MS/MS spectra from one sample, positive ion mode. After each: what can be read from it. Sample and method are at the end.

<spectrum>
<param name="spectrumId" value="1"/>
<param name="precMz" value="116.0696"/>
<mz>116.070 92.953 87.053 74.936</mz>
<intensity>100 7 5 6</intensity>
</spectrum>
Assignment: Ion formula C5H10NO2+; adduct and structure open. This scan alone may not settle the call. It comes off at 13.8 min.

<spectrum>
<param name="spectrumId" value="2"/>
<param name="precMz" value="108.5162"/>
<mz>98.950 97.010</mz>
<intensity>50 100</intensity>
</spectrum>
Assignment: Reads as inorganic or metal-containing ion. This scan alone may not settle the call. Estimated probability 0.77. It comes off at 13.8 min.

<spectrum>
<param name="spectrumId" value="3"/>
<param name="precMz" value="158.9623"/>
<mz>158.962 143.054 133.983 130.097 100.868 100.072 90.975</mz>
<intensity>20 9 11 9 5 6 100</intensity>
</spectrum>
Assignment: Reads as salt cluster ion (C2H2O4Na3+). This scan alone may not settle the call. Estimated probability 0.89. It comes off at 13.9 min.

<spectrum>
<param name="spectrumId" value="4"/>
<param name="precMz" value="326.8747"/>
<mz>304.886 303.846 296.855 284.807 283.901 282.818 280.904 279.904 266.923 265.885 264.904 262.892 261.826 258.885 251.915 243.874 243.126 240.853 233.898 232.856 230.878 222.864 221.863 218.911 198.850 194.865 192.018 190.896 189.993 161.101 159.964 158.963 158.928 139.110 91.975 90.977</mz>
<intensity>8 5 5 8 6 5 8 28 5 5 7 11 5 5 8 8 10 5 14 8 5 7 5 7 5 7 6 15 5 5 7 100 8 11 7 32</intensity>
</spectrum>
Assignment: Reads as salt cluster ion (C2H6O6Cl2Na4K+). This scan alone may not settle the call. Estimated probability 0.92. It comes off at 13.9 min.

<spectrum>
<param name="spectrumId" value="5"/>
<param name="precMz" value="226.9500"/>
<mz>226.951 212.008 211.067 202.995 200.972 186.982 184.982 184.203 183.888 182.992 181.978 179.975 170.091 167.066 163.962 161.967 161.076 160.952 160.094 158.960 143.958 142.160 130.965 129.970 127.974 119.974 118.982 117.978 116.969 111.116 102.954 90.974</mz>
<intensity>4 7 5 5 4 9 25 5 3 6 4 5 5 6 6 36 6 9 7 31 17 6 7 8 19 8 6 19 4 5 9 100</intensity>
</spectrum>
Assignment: Reads as inorganic or metal-containing ion. Estimated probability 0.80. It comes off at 13.9 min.

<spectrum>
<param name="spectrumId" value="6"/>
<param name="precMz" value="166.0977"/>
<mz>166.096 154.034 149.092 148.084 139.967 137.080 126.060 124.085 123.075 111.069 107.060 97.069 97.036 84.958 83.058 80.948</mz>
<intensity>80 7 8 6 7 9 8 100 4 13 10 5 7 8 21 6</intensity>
<assignment>"precursor" "" "" "" "" "" "" "C6H10N3+" "" "" "C6H7N2+" "" "" "" "" ""</assignment>
</spectrum>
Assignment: Likely formula C8H11N3O ([M+H]+, ion C8H12N3O+). Estimated probability 0.70. It comes off at 13.9 min.
Ranked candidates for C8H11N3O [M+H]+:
- 0.06 CC(=O)Nc1nc(N)ccc1C (in silico)
- 0.04 CC(=O)Nc1cc(C)cc(N)n1 (in silico)
- 0.03 CC(=O)Nc1ccc(C)c(N)n1 (in silico)
- 0.87 other

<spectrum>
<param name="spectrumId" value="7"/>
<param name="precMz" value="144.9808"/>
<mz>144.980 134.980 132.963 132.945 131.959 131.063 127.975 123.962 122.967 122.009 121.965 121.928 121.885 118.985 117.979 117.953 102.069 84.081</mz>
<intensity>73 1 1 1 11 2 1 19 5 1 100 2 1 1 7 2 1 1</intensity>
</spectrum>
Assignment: Reads as inorganic or metal-containing ion. Estimated probability 0.80. It comes off at 14.0 min.

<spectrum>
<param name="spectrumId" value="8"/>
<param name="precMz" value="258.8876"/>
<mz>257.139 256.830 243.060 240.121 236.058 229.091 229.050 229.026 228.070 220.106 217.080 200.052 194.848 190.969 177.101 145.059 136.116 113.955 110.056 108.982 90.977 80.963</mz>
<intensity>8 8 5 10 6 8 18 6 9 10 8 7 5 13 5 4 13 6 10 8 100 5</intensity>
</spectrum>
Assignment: Reads as salt cluster ion (CH5O4Cl2Na3K+). This scan alone may not settle the call. Estimated probability 0.94. It comes off at 14.1 min.

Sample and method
Species: Citrus sinensis
MS platform: maXis 4G
Preparation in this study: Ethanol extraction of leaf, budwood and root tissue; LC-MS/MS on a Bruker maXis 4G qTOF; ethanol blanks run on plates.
Disease rating: 3.5
Setting: orchard grove
Strain: Temple scion
Genotype: rootstock Cleopatra Mandarin
Material: Budwood
Extract: ethanol
Title: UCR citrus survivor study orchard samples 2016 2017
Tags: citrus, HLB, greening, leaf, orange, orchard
